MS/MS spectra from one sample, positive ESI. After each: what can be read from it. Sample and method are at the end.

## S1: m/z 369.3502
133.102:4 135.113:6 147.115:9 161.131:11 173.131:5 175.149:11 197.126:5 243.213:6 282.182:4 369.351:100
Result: Best ion formula, uncertain: C27H45+. Retention 7.9 min.

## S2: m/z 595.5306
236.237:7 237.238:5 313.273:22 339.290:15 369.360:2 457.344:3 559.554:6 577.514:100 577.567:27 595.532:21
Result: Ion formula C37H71O5+; adduct and structure open. Retention 8.0 min.

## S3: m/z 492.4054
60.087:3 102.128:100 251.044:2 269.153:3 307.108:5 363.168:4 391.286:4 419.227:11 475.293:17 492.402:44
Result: Small ions: 102.128 C6H16N+. Formula candidates: C30H54NO4+, score 0.56. The first would be C30H53NO4 as [M+H]+. Retention 8.1 min.

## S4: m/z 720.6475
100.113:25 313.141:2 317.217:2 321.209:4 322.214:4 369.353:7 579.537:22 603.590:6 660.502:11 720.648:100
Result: Best ion formula, uncertain: C45H86NO5+. (p = 0.54). Retention 8.1 min.
Chance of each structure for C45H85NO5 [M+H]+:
CCCCCCCCC=CCCCCCCCC(=O)OCC(COCCN(CC)CC)OC(=O)CCCCCCCC=CCCCCCCCC: 0.49
not listed: 0.51
Annotated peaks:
720.648: C45H86NO5+ (precursor)
603.590: C44H75+
579.537: C37H71O4+
369.353: C27H45+
322.214: C19H30O4+•
100.113: C6H14N+

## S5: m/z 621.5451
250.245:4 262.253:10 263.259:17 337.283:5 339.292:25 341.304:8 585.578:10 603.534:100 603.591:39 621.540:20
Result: Best ion formula, uncertain: C39H73O5+. Retention 8.1 min.
Annotated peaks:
621.540: C39H73O5+ (precursor)
603.534: C39H71O4+ loss of H2O
341.304: C21H41O3+
339.292: C21H39O3+

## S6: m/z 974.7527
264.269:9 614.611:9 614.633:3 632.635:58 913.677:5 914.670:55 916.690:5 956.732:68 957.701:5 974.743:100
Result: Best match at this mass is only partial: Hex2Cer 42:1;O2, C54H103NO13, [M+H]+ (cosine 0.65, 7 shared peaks). Retention 8.1 min.

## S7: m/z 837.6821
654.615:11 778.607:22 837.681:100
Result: Probably SM 42:1;O2, C47H95N2O6P, as [M+Na]+. (p = 0.86). Retention 8.2 min.
Annotated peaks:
837.681: C47H95N2NaO6P+ (precursor)
778.607: C44H86NNaO6P+ loss of C3H9N

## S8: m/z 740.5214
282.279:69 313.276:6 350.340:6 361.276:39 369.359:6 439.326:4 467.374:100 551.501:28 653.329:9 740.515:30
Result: Tentatively CCC=CCC=CCC=CCC=CCCCCCCC(=O)OCC(O)COP(=O)(O)OCCNC(=O)CCCCCCCCCCCCCCC or a related isomer (C41H74NO8P, [M+H]+). (p = 0.51). Retention 8.3 min.
Chance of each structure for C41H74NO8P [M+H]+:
CCC=CCC=CCC=CCC=CCCCCCCC(=O)OCC(O)COP(=O)(O)OCCNC(=O)CCCCCCCCCCCCCCC: 0.51
not listed: 0.49
Annotated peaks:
551.501: C35H67O4+
467.374: C28H51O5+
350.340: C23H44NO+
313.276: C19H37O3+
282.279: C18H36NO+

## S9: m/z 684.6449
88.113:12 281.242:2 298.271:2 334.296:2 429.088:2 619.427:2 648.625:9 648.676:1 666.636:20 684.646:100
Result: Precursor loses H2O to 666.636, 2 H2O to 648.625. Retention 8.4 min.

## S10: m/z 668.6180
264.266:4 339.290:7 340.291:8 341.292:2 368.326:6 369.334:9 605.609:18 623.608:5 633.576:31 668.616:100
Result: Best ion formula, uncertain: C41H82NO5+. Retention 8.5 min.

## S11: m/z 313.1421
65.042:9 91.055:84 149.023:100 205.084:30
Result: Ion formula C19H21O4+; adduct and structure open. This scan alone may not settle the call. Retention 8.5 min.

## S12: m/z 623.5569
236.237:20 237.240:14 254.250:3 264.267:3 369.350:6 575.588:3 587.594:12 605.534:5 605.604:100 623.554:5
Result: Ion formula C39H75O5+; adduct and structure open. Some main peaks are unassigned, so the spectrum may be mixed. Retention 8.5 min.

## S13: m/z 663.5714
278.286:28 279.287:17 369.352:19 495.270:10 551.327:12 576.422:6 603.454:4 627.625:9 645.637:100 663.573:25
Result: Ion formula C45H75O3+; adduct and structure open. This scan alone may not settle the call. Some main peaks are unassigned, so the spectrum may be mixed. Retention 8.5 min.

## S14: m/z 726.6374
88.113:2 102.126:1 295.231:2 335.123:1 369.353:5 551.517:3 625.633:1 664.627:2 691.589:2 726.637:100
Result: Best ion formula, uncertain: C47H84NO4+. This scan alone may not settle the call. (p = 0.72). Retention 8.5 min.
Annotated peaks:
726.637: C47H84NO4+ (precursor)
551.517: C39H67O+
369.353: C27H45+
295.231: C21H29N+•

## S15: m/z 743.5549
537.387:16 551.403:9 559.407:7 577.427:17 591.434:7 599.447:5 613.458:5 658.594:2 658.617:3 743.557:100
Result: Best ion formula, uncertain: C47H76NaO5+. This ion alone may not settle the call. Retention 8.6 min.

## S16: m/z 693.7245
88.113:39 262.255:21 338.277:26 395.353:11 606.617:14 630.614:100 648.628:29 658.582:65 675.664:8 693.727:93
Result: Reads as inorganic or metal-containing ion. This scan alone may not settle the call. (p = 0.78). Retention 8.6 min.

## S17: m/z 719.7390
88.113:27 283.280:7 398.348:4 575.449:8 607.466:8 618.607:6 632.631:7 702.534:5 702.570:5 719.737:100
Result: Small ions: 88.113 C5H14N+. Formula candidates: C47H95N2O2+, score 0.13. Retention 8.6 min.

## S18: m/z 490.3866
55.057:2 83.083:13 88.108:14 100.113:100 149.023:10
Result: Best ion formula, uncertain: C30H52NO4+. (p = 0.87). Retention 8.6 min.
Annotated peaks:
149.023: C8H5O3+
100.113: C6H14N+

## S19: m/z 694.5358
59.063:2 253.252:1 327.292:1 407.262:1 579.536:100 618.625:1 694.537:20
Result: Ion formula C37H77NO8P+; adduct and structure open. This ion alone may not settle the call. Retention 8.6 min.

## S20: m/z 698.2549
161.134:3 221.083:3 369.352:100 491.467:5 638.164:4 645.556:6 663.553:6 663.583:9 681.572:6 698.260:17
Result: Reads as siloxane background ion. This scan alone may not settle the call. (p = 0.93). Retention 8.6 min.

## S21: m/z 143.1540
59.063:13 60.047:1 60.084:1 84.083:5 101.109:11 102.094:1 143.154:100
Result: Best ion formula, uncertain: C8H19N2+. This scan alone may not settle the call. Retention 8.7 min.

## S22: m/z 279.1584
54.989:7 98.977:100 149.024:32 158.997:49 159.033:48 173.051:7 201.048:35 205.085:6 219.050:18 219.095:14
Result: Likely calcium adduct ion: CaC10H27N2O4+. (p = 0.73). Retention 8.7 min.

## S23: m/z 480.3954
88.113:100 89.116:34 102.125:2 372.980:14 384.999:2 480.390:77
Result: Best ion formula, uncertain: C29H52NO4+. What was isolated is the M+2 isotope of that ion. Retention 8.7 min.

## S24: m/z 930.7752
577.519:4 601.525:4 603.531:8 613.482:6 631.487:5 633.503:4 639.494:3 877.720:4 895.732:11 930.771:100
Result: Ion formula C57H104NO8+; adduct and structure open. Retention 8.8 min.

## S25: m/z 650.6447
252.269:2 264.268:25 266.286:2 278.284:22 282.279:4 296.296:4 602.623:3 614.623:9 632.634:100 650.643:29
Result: Tentatively the lipid Cer 42:1;O2 (C42H83NO3, [M+H]+). (p = 0.54). Retention 8.8 min.
Annotated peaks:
650.643: C42H84NO3+ (precursor)
632.634: C42H82NO2+ loss of H2O
614.623: C42H80NO+ loss of 2 H2O
278.284: C19H36N+
264.268: C18H34N+

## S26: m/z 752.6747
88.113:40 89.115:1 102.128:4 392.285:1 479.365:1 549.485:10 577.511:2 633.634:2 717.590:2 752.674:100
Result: Best ion formula, uncertain: C46H90NO6+. (p = 0.60). Retention 8.8 min.
Annotated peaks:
752.674: C46H90NO6+ (precursor)
549.485: C35H65O4+

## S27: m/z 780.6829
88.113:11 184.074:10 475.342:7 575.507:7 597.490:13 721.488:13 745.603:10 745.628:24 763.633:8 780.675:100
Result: Small ions: 88.113 C5H14N+. Retention 8.8 min.

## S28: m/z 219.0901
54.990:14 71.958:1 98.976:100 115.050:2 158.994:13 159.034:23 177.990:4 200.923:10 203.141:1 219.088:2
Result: Reads as metal adduct ion. (p = 0.71). Retention 8.8 min.

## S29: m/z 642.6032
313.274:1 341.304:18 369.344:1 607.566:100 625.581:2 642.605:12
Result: Best ion formula, uncertain: C39H80NO5+. Retention 8.8 min.
Annotated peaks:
642.605: C39H80NO5+ (precursor)
607.566: C39H75O4+ loss of H2O + NH3
341.304: C21H41O3+

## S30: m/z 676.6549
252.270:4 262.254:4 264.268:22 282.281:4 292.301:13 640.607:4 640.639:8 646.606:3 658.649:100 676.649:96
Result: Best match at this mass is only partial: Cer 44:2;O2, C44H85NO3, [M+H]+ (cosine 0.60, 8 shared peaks). Retention 8.9 min.

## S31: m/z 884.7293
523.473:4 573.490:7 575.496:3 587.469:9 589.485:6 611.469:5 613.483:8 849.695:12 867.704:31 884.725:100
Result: Precursor loses NH3 to 867.704, H2O + NH3 to 849.695. Retention 8.9 min.

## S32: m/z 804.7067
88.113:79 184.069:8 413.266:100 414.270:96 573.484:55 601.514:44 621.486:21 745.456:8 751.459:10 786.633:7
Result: Best ion formula, uncertain: C50H94NO6+. Retention 8.9 min.

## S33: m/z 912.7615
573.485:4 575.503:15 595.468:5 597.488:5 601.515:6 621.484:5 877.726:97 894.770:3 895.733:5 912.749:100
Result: Best ion formula, uncertain: C57H100NO7+. What was isolated is the M+2 isotope of that ion. Retention 8.9 min.

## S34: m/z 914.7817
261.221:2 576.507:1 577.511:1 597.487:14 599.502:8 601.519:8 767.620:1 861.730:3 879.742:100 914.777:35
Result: Best ion formula, uncertain: C57H104NO7+. Retention 9.0 min.
Annotated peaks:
914.777: C57H104NO7+ (precursor)
879.742: C57H99O6+ loss of H2O + NH3
601.519: C39H69O4+
599.502: C39H67O4+
597.487: C39H65O4+

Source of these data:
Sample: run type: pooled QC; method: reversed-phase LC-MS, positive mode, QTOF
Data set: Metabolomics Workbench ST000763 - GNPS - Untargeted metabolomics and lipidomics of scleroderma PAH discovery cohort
